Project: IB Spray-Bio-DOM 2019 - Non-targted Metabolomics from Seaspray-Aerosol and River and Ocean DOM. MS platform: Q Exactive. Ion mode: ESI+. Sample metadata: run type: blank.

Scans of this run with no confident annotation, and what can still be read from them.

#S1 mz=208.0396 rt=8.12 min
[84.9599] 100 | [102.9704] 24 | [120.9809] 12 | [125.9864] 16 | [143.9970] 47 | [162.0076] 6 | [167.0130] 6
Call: Likely calcium adduct ion: CaC7H10N3O2+.

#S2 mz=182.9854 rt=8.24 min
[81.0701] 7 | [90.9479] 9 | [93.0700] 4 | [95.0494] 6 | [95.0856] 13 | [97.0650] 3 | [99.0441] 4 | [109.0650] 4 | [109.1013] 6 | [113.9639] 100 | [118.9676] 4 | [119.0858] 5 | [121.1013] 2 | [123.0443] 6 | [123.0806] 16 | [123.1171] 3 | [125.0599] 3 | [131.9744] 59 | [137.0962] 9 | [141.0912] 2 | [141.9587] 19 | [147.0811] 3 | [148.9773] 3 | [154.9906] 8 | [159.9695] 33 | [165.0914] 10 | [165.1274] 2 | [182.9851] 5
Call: Likely iron adduct ion: FeC5H7N2O2+. A better scan would help confirm this.

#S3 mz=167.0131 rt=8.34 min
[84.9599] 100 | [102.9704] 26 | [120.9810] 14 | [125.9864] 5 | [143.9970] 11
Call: Reads as inorganic or metal-containing ion.

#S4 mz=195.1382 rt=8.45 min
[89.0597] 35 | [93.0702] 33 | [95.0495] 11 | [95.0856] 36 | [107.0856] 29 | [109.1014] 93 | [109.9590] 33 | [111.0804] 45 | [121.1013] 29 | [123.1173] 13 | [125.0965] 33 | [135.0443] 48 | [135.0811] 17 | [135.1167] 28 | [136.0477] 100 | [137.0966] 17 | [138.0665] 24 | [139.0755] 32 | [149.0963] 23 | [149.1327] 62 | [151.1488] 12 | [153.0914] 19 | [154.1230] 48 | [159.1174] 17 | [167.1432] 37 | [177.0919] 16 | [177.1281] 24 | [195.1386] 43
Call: Ion C12H19O2+, likely [M+H]+ of C12H18O2; structure open.
Annotated peaks: 195.1386: C12H19O2+ precursor | 177.1281: C12H17O+ (H2O lost) | 167.1432: C11H19O+ (CO lost) | 159.1174: C12H15+ (2 H2O lost) | 153.0914: C9H13O2+ (C3H6 lost) | 151.1488: C11H19+ (CO2 lost) | 149.1327: C11H17+ (CH2O2 lost) | 149.0963: C10H13O+ (C2H6O lost) | 139.0755: C8H11O2+ (C4H8 lost) | 137.0966: C9H13O+ (C3H6O lost) | 135.1167: C10H15+ (C2H4O2 lost) | 135.0811: C9H11O+ (C3H8O lost) | 125.0965: C8H13O+ (C4H6O lost) | 123.1173: C9H15+ (C3H4O2 lost) | 121.1013: C9H13+ (C3H6O2 lost) | 111.0804: C7H11O+ (C5H8O lost) | 109.1014: C8H13+ (C4H6O2 lost) | 107.0856: C8H11+ (C4H8O2 lost) | 95.0856: C7H11+ | 95.0495: C6H7O+ | 93.0702: C7H9+

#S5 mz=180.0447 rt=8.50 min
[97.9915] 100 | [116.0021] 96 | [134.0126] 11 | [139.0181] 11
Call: Likely calcium adduct ion: CaC6H10N3O+.

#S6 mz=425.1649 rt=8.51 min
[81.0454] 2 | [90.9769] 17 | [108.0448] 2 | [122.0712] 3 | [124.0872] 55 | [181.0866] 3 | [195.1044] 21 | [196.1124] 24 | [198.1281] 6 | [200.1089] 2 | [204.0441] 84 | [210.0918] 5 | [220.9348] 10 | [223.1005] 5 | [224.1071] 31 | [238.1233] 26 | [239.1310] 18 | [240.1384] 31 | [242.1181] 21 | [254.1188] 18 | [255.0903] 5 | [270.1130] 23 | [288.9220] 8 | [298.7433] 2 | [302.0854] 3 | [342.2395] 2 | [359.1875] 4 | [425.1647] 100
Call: By mass alone: 124.0872 C6H10N3+. Candidate ion formulas, none certain: C22H25N4O3S+, score 0.20. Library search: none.

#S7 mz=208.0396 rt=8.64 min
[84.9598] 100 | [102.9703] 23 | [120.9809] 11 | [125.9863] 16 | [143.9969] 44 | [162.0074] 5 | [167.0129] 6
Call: Likely calcium adduct ion: CaC7H10N3O2+.

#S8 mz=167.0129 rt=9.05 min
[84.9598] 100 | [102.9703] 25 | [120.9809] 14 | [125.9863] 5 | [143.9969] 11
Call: Reads as inorganic or metal-containing ion.

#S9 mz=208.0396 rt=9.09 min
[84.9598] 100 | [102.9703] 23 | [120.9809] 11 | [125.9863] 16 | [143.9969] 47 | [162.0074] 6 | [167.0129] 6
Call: Likely calcium adduct ion: CaC7H10N3O2+.

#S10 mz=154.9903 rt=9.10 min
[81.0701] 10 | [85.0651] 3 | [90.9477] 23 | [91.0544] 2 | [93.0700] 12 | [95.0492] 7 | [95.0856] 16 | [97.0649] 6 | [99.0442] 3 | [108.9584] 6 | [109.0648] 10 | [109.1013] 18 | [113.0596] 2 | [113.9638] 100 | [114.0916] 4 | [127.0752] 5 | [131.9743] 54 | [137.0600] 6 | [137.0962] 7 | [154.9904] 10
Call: Likely iron adduct ion: FeC4H7N2O+.

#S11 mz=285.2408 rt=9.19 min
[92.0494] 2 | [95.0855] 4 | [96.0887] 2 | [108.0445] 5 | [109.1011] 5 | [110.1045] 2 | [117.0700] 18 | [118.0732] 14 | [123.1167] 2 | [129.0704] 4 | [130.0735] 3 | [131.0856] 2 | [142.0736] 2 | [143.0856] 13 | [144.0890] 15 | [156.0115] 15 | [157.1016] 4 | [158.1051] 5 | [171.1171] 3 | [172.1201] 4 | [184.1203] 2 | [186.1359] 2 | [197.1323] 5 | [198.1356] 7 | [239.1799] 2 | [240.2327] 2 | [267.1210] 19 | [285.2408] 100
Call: Best ion formula, uncertain: C20H30N+. The selected precursor is its M+1 isotope peak.

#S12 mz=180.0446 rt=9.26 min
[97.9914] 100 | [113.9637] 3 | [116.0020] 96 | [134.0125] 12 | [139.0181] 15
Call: Likely calcium adduct ion: CaC6H10N3O+.

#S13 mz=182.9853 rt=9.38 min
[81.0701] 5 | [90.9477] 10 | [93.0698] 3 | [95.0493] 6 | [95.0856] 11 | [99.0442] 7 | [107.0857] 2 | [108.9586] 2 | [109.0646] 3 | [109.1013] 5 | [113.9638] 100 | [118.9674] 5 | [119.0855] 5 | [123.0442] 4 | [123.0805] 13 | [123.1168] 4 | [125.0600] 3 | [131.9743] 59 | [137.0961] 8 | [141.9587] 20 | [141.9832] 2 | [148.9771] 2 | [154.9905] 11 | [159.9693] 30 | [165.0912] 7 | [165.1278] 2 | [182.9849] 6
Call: Likely iron adduct ion: FeC5H7N2O2+. A better scan would help confirm this.

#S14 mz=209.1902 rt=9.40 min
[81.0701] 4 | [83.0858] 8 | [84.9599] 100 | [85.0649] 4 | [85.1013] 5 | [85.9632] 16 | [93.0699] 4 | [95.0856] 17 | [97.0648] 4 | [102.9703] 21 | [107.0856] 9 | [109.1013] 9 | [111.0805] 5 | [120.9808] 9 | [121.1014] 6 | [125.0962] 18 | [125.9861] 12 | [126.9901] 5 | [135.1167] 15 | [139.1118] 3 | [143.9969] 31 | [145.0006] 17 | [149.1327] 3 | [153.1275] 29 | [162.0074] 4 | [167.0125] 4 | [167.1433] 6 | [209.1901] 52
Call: The ion is C14H25O+. Much of the strong signal is not assigned to this ion.

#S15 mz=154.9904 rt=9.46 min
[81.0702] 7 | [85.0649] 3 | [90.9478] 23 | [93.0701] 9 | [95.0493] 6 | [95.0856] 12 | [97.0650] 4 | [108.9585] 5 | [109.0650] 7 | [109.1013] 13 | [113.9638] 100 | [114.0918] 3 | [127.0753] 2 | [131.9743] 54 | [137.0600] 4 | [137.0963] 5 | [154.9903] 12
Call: Likely iron adduct ion: FeC4H7N2O+.

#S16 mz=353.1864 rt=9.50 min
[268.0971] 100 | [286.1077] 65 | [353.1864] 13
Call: Likely O=C(c1cc2cc3c4c(c2oc1=O)CCCN4CCC3)N1CCCCC1 (C21H24N2O3, [M+H]+).
Annotated peaks: 353.1864: C21H25N2O3+ precursor | 268.0971: C16H14NO3+ (*C(=O)c1cc2cc3c4c(c2oc1=O)CCCN4CCC3)
Ranked candidates for C21H24N2O3 [M+H]+: O=C(c1cc2cc3c4c(c2oc1=O)CCCN4CCC3)N1CCCCC1 (0.74) | other (0.26)

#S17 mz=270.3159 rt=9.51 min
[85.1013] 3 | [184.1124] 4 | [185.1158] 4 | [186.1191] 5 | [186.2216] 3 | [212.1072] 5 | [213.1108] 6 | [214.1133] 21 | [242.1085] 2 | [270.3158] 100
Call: The ion is C18H40N+. A better scan would help confirm this.

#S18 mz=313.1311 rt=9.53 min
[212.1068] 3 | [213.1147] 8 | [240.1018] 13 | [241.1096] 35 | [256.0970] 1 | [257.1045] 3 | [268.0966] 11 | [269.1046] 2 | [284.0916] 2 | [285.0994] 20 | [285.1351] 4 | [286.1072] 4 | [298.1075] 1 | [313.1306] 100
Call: Neutral losses: CO to 285.1351, C2H4 to 285.0994. Formula: undetermined. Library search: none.

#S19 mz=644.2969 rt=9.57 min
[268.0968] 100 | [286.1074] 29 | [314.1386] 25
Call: Likely Coumarin 314, CCOC(=O)c1cc2cc3c4c(c2oc1=O)CCCN4CCC3 (C18H19NO4, [2M+NH4]+). Another ion of the same compound would help confirm this.
Annotated peaks: 314.1386: C18H20NO4+ | 286.1074: C16H16NO4+ (*OC(=O)c1cc2cc3c4c(c2oc1=O)CCCN4CCC3) | 268.0968: C16H14NO3+ (*C(=O)c1cc2cc3c4c(c2oc1=O)CCCN4CCC3)
